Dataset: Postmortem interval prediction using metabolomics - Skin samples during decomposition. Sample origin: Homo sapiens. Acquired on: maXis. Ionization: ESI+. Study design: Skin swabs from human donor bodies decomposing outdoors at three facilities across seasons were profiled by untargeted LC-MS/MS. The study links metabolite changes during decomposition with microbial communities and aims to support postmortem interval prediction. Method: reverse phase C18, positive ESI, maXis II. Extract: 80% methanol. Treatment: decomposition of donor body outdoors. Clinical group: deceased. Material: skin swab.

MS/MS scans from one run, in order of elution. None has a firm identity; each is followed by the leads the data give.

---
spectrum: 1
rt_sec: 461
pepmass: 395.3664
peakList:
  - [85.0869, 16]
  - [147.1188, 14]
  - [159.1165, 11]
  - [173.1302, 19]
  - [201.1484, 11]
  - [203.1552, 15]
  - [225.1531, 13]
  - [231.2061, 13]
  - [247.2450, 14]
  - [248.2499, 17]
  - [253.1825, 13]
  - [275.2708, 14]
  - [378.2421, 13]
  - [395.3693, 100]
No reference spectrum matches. Ranked ion formulas (unconfirmed): C24H47N2O2+ 0.09.

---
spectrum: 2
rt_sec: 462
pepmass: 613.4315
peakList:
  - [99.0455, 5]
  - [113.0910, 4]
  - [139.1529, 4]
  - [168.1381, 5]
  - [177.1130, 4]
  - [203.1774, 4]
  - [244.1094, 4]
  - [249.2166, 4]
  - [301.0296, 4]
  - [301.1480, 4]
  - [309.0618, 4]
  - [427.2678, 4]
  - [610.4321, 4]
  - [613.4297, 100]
Tentative composition C32H62NaO9+. This ion alone may not settle the call.

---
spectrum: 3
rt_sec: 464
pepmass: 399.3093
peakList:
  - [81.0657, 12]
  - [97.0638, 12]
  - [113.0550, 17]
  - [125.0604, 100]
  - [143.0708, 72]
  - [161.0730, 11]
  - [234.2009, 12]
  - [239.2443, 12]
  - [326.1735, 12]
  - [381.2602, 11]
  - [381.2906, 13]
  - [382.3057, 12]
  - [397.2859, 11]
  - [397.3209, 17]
Tentative composition C23H43O5+.
Annotated peaks: 97.0638 = C6H9O+; 125.0604 = C7H9O2+; 143.0708 = C7H11O3+

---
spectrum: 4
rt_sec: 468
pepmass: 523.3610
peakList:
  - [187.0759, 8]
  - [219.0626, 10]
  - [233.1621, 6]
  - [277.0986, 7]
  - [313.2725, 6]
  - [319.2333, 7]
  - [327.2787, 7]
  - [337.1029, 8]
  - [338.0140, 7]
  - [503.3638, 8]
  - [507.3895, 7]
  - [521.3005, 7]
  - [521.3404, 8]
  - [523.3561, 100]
The ion is C28H52NaO7+. This ion alone may not settle the call.

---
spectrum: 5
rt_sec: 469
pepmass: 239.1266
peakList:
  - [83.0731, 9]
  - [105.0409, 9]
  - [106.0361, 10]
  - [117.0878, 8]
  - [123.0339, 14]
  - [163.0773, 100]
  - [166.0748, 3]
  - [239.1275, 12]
The ion is C13H19O4+. A better scan would help confirm this. Some main peaks are unassigned, so the spectrum may be mixed.

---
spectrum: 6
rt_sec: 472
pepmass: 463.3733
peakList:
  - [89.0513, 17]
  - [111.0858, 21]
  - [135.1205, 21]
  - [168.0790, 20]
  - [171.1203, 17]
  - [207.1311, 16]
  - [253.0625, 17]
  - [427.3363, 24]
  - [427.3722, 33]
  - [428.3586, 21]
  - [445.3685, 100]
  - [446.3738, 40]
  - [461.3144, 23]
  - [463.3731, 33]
Tentative composition C29H51O4+. A better scan would help confirm this. Some main peaks are unassigned, so the spectrum may be mixed.

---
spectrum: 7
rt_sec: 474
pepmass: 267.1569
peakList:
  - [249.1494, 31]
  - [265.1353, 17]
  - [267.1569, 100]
Tentative composition C15H23O4+. A better scan would help confirm this.
Annotated peaks: 249.1494 = C15H21O3+ loss of H2O; 267.1569 = precursor

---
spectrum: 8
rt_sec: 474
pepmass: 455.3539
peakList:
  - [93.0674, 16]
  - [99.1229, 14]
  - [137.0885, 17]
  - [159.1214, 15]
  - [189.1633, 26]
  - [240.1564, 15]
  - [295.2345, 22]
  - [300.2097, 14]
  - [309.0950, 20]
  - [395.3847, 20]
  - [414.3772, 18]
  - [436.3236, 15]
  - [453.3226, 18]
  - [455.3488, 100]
Tentative composition C30H47O3+. A better scan would help confirm this. Some main peaks are unassigned, so the spectrum may be mixed.

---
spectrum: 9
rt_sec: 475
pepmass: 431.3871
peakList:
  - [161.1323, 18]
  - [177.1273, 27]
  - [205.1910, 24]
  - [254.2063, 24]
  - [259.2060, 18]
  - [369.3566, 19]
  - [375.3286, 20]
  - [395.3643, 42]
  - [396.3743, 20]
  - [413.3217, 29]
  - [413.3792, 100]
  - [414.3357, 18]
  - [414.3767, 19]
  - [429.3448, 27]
Tentative composition C29H51O2+.

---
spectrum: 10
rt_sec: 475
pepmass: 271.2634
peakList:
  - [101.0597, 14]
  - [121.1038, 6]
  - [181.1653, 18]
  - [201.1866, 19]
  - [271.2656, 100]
Ion C17H35O2+, likely [M+H]+ of C17H34O2; structure open.
Annotated peaks: 101.0597 = C5H9O2+; 201.1866 = C12H25O2+ loss of C5H10; 271.2656 = precursor
Ranked candidates for C17H34O2 [M+H]+: 0.30 Isoamyl laurate, CCCCCCCCCCCC(=O)OCCC(C)C; 0.19 pentyl dodecanoate, CCCCCCCCCCCC(=O)OCCCCC; 0.04 pentyl 10-methylundecanoate, CCCCCOC(=O)CCCCCCCCC(C)C; 0.47 other

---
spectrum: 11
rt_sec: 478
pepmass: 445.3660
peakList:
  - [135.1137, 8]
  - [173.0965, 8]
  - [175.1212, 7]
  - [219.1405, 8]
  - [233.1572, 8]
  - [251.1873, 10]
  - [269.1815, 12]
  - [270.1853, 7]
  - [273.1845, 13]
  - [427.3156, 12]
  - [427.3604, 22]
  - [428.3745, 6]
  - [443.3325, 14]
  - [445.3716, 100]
Tentative composition C29H49O3+.

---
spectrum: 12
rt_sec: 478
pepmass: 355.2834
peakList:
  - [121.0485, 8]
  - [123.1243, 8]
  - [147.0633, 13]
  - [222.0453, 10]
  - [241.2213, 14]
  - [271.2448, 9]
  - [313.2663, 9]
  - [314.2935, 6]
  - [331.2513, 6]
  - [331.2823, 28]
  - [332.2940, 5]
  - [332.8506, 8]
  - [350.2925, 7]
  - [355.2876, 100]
Tentative composition C21H39O4+. A better scan would help confirm this.

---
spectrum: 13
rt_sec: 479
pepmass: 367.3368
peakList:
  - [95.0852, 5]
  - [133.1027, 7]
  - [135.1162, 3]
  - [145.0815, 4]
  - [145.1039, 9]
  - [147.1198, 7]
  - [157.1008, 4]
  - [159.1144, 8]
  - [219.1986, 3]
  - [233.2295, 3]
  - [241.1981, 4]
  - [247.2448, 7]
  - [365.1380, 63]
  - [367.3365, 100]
Tentative composition C27H43+. A better scan would help confirm this.

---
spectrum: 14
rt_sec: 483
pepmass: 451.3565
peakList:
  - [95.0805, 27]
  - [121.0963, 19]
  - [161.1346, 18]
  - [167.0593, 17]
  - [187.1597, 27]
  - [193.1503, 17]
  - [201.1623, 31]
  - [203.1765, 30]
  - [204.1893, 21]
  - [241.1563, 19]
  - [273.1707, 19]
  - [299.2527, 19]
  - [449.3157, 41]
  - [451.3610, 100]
The ion is C31H47O2+. A better scan would help confirm this. Some main peaks are unassigned, so the spectrum may be mixed.

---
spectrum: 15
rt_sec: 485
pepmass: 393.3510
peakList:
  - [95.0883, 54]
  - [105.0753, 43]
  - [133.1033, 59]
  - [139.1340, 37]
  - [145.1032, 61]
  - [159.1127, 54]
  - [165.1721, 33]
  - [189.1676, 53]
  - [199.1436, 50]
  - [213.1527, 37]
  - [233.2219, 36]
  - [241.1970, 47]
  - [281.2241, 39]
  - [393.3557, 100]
Tentative composition C29H45+. A better scan would help confirm this. Some main peaks are unassigned, so the spectrum may be mixed.

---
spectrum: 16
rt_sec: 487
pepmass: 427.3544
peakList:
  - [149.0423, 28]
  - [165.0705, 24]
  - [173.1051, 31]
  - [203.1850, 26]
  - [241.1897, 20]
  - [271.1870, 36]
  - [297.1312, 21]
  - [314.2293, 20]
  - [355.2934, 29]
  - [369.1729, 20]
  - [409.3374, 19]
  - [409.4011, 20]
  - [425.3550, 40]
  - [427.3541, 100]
Tentative composition C29H47O2+. A better scan would help confirm this. Some main peaks are unassigned, so the spectrum may be mixed.

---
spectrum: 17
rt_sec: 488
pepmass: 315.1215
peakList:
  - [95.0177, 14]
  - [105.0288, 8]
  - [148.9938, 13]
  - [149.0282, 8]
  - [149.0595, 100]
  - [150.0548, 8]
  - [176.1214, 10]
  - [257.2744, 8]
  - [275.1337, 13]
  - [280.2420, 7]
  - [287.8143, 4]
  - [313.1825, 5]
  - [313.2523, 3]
[M+H]+ of C18H18O5; best candidate, uncertain: Diethylene glycol dibenzoate, O=C(OCCOCCOC(=O)c1ccccc1)c1ccccc1.
Annotated peaks: 149.0595 = C9H9O2+
Ranked candidates for C18H18O5 [M+H]+: 0.56 Diethylene glycol dibenzoate, O=C(OCCOCCOC(=O)c1ccccc1)c1ccccc1; 0.44 other

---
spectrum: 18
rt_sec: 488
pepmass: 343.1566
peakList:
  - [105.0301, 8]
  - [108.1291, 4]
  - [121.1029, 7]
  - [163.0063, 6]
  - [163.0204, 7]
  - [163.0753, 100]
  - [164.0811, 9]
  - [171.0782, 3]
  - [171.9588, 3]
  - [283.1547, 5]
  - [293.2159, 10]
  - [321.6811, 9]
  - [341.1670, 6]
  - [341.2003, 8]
Likely Di(propylene glycol) dibenzoate, CC(COCC(C)OC(=O)c1ccccc1)OC(=O)c1ccccc1 (C20H22O5, [M+H]+). A better scan would help confirm this.
Annotated peaks: 121.1029 = C9H13+; 163.0753 = C10H11O2+ (*CC(C)OC(=O)c1ccccc1)
Ranked candidates for C20H22O5 [M+H]+: 0.75 Di(propylene glycol) dibenzoate, CC(COCC(C)OC(=O)c1ccccc1)OC(=O)c1ccccc1; 0.03 2-(2-benzoyloxypropoxy)propyl benzoate, CC(COC(=O)c1ccccc1)OCC(C)OC(=O)c1ccccc1; 0.22 other

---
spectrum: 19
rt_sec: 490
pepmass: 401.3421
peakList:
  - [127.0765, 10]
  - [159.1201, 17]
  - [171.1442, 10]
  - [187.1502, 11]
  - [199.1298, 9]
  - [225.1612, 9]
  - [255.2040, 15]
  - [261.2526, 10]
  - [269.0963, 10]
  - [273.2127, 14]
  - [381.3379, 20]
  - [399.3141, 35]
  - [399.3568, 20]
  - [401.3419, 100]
Tentative composition C27H45O2+. A better scan would help confirm this. Some main peaks are unassigned, so the spectrum may be mixed.

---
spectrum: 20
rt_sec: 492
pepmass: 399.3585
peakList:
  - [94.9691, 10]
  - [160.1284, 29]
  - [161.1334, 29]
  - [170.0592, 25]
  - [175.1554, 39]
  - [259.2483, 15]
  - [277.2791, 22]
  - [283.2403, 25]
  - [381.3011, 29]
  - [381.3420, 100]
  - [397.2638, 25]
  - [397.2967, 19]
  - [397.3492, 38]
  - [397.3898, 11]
Tentative composition C28H47O+. A better scan would help confirm this.

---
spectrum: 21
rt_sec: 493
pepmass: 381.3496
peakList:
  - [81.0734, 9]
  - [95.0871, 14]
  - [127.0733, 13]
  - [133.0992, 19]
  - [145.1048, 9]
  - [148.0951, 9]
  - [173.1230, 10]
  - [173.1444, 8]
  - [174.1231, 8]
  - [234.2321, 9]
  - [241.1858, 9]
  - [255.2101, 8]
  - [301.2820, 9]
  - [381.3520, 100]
Tentative composition C28H45+. A better scan would help confirm this.

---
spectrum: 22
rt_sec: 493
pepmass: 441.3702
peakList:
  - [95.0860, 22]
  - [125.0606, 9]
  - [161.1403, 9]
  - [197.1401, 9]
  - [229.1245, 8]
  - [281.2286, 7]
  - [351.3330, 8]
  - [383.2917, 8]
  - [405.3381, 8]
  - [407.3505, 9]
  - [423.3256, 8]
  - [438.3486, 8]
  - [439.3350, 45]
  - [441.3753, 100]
Tentative composition C30H49O2+. A better scan would help confirm this.

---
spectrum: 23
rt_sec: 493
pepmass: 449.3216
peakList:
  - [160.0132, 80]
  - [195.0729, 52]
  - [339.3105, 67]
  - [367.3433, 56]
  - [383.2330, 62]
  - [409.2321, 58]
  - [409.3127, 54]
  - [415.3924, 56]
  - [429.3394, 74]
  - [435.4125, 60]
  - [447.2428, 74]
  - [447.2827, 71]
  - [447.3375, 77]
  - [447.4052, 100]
The ion is C25H46NaO5+. This ion alone may not settle the call.

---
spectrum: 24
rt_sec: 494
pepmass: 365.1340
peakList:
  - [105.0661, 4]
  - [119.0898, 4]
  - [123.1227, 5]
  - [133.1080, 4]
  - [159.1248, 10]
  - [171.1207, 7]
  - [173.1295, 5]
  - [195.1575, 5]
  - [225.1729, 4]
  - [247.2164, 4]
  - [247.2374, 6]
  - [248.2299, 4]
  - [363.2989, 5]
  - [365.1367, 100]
Tentative composition C20H22NaO5+. This ion alone may not settle the call.

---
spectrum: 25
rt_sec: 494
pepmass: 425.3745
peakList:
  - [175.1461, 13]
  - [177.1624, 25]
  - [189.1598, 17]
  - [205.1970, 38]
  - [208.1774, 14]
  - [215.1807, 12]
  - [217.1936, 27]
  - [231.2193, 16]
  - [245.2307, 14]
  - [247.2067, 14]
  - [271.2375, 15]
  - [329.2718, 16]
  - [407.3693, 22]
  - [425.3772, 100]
Tentative composition C30H49O+.

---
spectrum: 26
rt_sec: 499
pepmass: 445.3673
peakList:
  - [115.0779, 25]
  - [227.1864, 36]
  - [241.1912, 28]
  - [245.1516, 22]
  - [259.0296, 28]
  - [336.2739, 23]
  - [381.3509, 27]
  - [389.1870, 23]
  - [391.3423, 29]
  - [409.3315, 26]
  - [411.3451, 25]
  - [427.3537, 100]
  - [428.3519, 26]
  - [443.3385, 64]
Tentative composition C29H49O3+. Some main peaks are unassigned, so the spectrum may be mixed.

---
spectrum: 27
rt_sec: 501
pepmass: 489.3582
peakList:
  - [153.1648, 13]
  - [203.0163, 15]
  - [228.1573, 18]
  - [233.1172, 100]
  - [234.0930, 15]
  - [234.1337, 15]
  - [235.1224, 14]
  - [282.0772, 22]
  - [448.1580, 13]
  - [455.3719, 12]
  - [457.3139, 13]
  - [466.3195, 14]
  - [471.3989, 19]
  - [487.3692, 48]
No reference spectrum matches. No confident formula. Precursor loses H2S to 455.3719. By mass alone: 153.1648 C11H21+.

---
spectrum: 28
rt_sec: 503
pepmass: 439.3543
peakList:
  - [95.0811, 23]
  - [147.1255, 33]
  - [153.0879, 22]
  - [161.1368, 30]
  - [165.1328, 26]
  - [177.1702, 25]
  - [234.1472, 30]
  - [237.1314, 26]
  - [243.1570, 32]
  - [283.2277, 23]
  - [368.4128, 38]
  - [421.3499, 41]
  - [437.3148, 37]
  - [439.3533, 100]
Tentative composition C30H47O2+. A better scan would help confirm this. Some main peaks are unassigned, so the spectrum may be mixed.

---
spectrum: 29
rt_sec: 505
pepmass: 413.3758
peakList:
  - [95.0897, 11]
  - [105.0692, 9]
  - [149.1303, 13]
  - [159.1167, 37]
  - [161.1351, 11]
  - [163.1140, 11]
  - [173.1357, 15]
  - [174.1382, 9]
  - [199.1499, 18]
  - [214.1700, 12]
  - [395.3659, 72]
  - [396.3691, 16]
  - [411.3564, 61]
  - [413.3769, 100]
Tentative composition C29H49O+.
